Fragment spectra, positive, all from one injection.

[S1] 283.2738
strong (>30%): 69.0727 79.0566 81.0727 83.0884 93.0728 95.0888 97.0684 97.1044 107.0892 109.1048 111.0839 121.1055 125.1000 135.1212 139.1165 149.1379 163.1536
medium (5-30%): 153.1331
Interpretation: Not annotated. Elutes at 427 s.

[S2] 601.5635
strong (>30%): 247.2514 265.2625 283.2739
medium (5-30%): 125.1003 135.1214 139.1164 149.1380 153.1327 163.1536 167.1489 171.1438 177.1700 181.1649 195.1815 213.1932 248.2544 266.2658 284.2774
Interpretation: Low-mass fragments fit 163.1536 C6H19N4O+, 149.1380 C5H17N4O+. Elutes at 428 s.

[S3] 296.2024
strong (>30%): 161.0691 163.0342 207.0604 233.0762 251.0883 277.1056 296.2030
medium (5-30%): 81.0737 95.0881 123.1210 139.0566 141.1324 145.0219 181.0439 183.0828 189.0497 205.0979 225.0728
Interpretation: Not annotated. Elutes at 441 s.

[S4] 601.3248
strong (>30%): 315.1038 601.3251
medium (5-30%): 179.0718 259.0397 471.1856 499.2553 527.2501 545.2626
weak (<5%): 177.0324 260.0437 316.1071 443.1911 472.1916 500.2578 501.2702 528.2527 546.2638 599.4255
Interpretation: Mass differences fit C4H8 to 545.2626. Formula candidates: C30H49O12+, score 0.12. Elutes at 491 s.

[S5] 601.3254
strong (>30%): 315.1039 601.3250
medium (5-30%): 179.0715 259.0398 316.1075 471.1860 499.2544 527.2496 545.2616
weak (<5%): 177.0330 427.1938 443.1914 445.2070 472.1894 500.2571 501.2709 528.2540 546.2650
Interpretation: Mass differences fit C4H8 to 545.2616. Formula candidates: C30H49O12+, score 0.16. Elutes at 493 s.

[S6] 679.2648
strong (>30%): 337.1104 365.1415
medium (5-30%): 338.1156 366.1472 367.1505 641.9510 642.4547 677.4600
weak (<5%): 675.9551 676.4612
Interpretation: Formula candidates: C33H43O15+, score 0.17. Elutes at 518 s.

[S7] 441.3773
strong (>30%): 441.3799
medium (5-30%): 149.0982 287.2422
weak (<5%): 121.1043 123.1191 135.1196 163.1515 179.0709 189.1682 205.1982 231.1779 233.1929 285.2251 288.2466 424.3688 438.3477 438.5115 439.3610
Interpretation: Not annotated. Elutes at 532 s.

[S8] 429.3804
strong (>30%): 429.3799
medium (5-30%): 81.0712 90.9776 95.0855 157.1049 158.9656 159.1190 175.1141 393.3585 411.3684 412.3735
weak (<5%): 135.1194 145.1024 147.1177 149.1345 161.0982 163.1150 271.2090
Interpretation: Mass differences fit H2O to 411.3684, 2 H2O to 393.3585. Low-mass fragments fit 81.0712 C6H9+. Elutes at 563 s.

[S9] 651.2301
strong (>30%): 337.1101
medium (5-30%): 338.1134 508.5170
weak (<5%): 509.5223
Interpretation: Formula candidates: C31H39O15+, score 0.35. Elutes at 566 s.

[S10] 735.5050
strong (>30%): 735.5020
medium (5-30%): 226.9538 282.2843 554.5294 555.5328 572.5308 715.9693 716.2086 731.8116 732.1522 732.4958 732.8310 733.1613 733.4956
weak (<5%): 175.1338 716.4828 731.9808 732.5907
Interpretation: No annotation. Elutes at 569 s.

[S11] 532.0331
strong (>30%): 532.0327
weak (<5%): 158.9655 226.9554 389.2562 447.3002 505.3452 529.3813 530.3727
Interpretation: Likely inorganic or metal-containing ion. A better scan would help confirm this. Elutes at 578 s.

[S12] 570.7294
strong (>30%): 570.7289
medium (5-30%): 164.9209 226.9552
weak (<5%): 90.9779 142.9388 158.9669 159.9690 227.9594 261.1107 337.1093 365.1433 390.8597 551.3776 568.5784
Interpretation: Likely inorganic or metal-containing ion. Elutes at 596 s.

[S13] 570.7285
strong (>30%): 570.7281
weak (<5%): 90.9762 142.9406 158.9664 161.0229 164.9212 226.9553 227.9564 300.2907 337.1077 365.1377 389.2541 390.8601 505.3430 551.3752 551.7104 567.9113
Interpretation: Likely inorganic or metal-containing ion. Elutes at 597 s.

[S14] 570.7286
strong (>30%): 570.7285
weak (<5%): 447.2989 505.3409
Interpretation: Likely inorganic or metal-containing ion. A better scan would help confirm this. Elutes at 601 s.

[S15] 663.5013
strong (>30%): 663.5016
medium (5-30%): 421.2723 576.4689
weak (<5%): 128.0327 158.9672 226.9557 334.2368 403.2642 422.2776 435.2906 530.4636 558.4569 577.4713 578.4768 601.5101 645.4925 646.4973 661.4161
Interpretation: Mass differences fit H2O to 645.4925. Formula candidates: C35H72N2O7P+, score 0.34. Elutes at 607 s.

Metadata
Organism: Homo sapiens
MS platform: impact
Sample metadata: method: C18 reverse phase, positive ESI, Bruker Maxis Impact; material: feces; extract: methanol-water (1:1); clinical group: type 1 diabetes
Project: SEED Grants - - Fecal
